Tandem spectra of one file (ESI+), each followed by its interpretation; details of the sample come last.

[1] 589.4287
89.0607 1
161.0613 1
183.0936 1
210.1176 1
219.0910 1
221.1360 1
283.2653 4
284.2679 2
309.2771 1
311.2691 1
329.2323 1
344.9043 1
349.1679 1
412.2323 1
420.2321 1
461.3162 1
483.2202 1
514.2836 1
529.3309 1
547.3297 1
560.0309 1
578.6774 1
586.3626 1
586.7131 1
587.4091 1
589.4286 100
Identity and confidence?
Tentative composition C30H62NaO9+. This ion alone may not settle the call. Retention 7.0 min.

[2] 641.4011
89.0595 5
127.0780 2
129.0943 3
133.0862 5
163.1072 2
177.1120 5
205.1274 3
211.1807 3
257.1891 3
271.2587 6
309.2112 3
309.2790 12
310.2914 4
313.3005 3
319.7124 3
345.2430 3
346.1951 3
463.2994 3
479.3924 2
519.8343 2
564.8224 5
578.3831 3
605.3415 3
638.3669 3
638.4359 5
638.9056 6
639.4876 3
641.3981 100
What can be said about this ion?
Tentative composition C36H58NaO8+. A better scan would help confirm this. Retention 7.0 min.

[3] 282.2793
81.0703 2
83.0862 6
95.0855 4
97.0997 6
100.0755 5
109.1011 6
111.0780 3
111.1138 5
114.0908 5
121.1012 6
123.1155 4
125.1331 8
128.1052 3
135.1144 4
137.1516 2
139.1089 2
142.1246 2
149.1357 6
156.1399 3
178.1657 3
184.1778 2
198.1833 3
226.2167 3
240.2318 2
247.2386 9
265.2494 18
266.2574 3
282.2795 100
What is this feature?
Composition C18H36NO+; not identified further. Retention 7.0 min.
